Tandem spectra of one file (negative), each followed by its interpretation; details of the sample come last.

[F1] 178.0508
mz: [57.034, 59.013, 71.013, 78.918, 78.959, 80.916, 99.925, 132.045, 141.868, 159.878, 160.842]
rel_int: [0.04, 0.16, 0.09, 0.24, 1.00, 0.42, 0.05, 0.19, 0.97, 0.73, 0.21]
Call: Ion formula C9H8NO3-; adduct and structure open. Some main peaks are unassigned, so the spectrum may be mixed. CE 50.

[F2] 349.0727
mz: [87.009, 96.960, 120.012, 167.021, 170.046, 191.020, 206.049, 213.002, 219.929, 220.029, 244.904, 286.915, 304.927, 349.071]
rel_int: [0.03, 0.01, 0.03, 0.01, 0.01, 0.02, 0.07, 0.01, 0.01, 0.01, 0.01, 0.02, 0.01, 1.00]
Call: Neutral losses: C5H7NO3 to 220.029. Fragments with one fitting formula: 87.009 C3H3O3-. Tentative formulas, best first: C12H17N2O8S- 0.15. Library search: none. CE 10.

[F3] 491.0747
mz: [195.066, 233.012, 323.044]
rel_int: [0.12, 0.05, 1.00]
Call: Tentative formulas, best first: C24H15N2O10- 0.11. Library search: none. CE 25.

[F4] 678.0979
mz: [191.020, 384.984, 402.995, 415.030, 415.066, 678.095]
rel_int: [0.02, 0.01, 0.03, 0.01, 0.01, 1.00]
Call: Ion formula probably C20H30N3O19P2-. Likely class: Pyrimidine nucleotides. Estimated probability 0.64. CE 10.
Possible structures for C20H31N3O19P2 [M-H]- (probability): 0.30 UDP-N-acetylmuramic acid, CC(=O)NC1C(OP(=O)(O)OP(=O)(O)OCC2OC(n3ccc(=O)[nH]c3=O)C(O)C2O)OC(CO)C(O)C1OC(C)C(=O)O; 0.11 CC(=O)NC1C(O)OC(CO)C(OP(=O)(OCC2OC(n3ccc(=O)[nH]c3=O)C(O)C2O)OP(=O)(O)O)C1OC(C)C(=O)O; 0.08 CC(=O)NC1C(O)OC(CO)C(O)C1OC(C)C(=O)OC1C(COP(=O)(O)OP(=O)(O)O)OC(n2ccc(=O)[nH]c2=O)C1O; 0.07 CC(=O)NC1C(O)OC(CO)C(O)C1OC(C)C(=O)OCC1OC(n2ccc(=O)[nH]c2=O)C(O)C1OP(=O)(O)OP(=O)(O)O; 0.44 something else

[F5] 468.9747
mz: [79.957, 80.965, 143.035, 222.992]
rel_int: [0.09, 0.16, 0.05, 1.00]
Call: Tentative formulas, best first: C14H13O14S2- 0.62. The first would be C14H14O14S2 as [M-H]-. If C14H13O14S2-: assigned ions: 222.992 C6H7O7S-, 143.035 C6H7O4-, 80.965 HO3S-. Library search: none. CE 40.

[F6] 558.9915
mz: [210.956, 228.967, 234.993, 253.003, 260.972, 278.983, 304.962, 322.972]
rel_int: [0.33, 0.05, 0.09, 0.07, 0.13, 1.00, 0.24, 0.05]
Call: Likely inorganic or metal-containing ion. Estimated probability 0.80. CE 40.

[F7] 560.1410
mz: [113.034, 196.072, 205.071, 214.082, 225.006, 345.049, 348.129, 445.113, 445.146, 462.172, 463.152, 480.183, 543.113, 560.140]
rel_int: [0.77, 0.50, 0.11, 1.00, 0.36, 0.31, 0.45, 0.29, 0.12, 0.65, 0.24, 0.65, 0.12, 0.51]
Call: Neutral losses: NH3 to 543.113, SO3 to 480.183. No confident formula. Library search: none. CE 30.

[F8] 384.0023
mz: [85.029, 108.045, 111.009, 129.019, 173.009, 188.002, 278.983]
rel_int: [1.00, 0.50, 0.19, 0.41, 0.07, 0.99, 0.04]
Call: Fragments with one fitting formula: 111.009 C5H3O3-, 85.029 C4H5O2-. No confident formula. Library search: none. CE 40.

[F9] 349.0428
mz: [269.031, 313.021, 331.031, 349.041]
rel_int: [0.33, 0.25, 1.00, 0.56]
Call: Ion C12H13O12-, likely [M-H]- of C12H14O12; structure open. Likely class: Carboxylic acids and derivatives. This scan alone may not settle the call. Estimated probability 0.93. CE 10.
Fragment ions: 269.031 C11H9O8- (CH4O4 lost); 313.021 C12H9O10- (2 H2O lost); 331.031 C12H11O11- (H2O lost); 349.041 C12H13O12- precursor

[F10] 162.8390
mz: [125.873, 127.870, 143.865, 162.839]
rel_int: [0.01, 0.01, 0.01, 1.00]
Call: Likely inorganic or metal-containing ion. Estimated probability 0.80. CE 25.

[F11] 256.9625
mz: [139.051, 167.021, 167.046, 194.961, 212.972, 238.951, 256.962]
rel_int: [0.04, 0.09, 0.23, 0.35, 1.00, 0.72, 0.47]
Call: Neutral losses: H2O to 238.951, CO2 to 212.972. Tentative formulas, best first: C5H7O8P2- 0.74. If C5H7O8P2-: peaks explained: 238.951 C5H5O7P2-, 212.972 C4H7O6P2-, 194.961 C4H5O5P2-. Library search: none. CE 10.

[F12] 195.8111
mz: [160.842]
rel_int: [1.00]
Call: Likely inorganic or metal-containing ion. Estimated probability 0.80. CE 50.

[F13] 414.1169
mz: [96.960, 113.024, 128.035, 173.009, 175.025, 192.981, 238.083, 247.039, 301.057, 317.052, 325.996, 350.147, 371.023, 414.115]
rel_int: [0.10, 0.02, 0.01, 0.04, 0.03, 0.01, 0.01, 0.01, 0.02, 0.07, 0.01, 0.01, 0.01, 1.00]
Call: Fragments with one fitting formula: 128.035 C5H6NO3-, 113.024 C5H5O3-. Commonly read as 113.024 (hexuronic acid or hexose fragment), though other structures fit. Tentative formulas, best first: C17H24N3O5S2- 0.40. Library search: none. CE 15.

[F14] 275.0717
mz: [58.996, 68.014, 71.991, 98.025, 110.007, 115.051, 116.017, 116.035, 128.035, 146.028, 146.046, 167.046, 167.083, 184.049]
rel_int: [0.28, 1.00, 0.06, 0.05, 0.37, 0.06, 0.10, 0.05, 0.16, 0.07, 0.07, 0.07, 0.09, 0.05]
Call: Ion formula probably C10H15N2O5S-. Estimated probability 0.56. CE 30.
Fragment ions: 58.996 C2H3S-; 68.014 C3H2NO-; 71.991 C2H2NS-; 98.025 C4H4NO2-; 110.007 C5H4NS-; 115.051 C4H7N2O2-; 116.017 C4H6NOS-; 116.035 C4H6NO3-; 128.035 C5H6NO3-; 146.028 C5H8NO2S-; 146.046 C5H8NO4-; 167.046 C7H7N2O3-; 167.083 C8H11N2O2-

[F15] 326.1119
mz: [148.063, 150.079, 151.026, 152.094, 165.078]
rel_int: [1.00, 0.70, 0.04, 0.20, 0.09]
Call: Ion formula C12H16N5O6-; adduct and structure open. Likely class: Purine nucleosides. This scan alone may not settle the call. Estimated probability 0.93. CE 25.
Fragment ions: 148.063 C6H6N5-; 150.079 C6H8N5-; 151.026 C5H3N4O2-; 152.094 C6H10N5-; 165.078 C7H9N4O-

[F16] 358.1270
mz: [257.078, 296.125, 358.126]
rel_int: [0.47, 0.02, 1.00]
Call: Tentative formulas, best first: C14H20N3O8- 0.51; C12H25NO9P- 0.45. The first would be C14H21N3O8 as [M-H]-. If C14H20N3O8-: fragments: 296.125 C13H18N3O5-, 257.078 C10H13N2O6-. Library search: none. CE 15.

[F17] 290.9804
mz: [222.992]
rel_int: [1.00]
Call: Tentative formulas, best first: C9H7O9S- 0.09. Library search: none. CE 20.

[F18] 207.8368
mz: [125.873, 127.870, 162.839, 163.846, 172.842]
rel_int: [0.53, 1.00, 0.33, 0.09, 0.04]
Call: Likely inorganic or metal-containing ion. Estimated probability 0.80. CE 25.

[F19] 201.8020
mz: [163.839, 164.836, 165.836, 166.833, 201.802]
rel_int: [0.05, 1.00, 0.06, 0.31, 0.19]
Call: Likely inorganic or metal-containing ion. Estimated probability 0.80. CE 30.

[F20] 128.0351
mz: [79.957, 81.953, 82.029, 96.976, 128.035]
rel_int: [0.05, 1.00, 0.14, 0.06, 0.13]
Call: Ion formula probably C5H6NO3-. Some main peaks are unassigned, so the spectrum may be mixed. CE 50.

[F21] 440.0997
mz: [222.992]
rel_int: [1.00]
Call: Tentative formulas, best first: C19H22NO9S- 0.24. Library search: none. CE 30.

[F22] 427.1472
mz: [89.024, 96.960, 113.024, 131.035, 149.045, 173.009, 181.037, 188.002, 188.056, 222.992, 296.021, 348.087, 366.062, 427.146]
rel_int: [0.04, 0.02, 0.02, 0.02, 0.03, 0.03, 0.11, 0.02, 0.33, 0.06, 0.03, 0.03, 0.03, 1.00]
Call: Fragments with one fitting formula: 113.024 C5H5O3-, 89.024 C3H5O3-. No confident formula. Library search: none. CE 15.

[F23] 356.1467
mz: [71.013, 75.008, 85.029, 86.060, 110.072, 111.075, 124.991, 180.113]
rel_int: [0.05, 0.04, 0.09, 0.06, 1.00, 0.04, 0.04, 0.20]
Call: Neutral losses: C6H8O6 to 180.113. Fragments with one fitting formula: 86.060 C4H8NO-. Tentative formulas, best first: C15H22N3O7- 0.34. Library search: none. CE 50.

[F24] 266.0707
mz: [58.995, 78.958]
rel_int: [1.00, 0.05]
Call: Ion C9H16NO6S-, likely [M-H]- of C9H17NO6S; structure open. Likely class: Carboxylic acids and derivatives. Estimated probability 0.89. CE 50.
Possible structures for C9H17NO6S [M-H]- (probability): 0.17 S-(2,3,4-trihydroxybutyl)mercapturic acid, CC(=O)NC(CSCC(O)C(O)CO)C(=O)O; 0.83 something else
Fragment ions: 58.995 C2H3S-

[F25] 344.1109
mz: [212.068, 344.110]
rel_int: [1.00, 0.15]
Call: Ion formula probably C13H18N3O8-. This scan alone may not settle the call. Estimated probability 0.69. CE 20.
Fragment ions: 212.068 C8H10N3O4-; 344.110 C13H18N3O8- precursor

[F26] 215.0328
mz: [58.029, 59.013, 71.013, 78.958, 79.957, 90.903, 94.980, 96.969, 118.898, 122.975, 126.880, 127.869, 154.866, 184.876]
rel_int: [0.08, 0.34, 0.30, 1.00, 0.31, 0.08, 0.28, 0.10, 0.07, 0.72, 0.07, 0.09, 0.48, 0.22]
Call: Ion C5H12O7P-, likely [M-H]- of C5H13O7P; structure open. Some main peaks are unassigned, so the spectrum may be mixed. CE 50.

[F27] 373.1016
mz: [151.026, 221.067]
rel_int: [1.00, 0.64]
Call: Tentative formulas, best first: C13H17N4O9- 0.46. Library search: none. CE 20.

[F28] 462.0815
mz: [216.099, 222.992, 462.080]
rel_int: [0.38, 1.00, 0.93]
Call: Tentative formulas, best first: C20H20N3O6S2- 0.26. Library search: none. CE 10.

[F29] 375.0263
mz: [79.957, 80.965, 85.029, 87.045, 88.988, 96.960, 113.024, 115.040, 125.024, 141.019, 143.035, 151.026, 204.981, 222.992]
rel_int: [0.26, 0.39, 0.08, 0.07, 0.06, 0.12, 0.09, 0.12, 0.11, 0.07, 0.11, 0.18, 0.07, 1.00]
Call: Fragments with one fitting formula: 115.040 C5H7O3-, 113.024 C5H5O3-, 87.045 C4H7O2-, 85.029 C4H5O2-. Tentative formulas, best first: C11H11N4O9S- 0.09. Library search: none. CE 40.

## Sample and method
Species named by the depositors: Homo sapiens
Title: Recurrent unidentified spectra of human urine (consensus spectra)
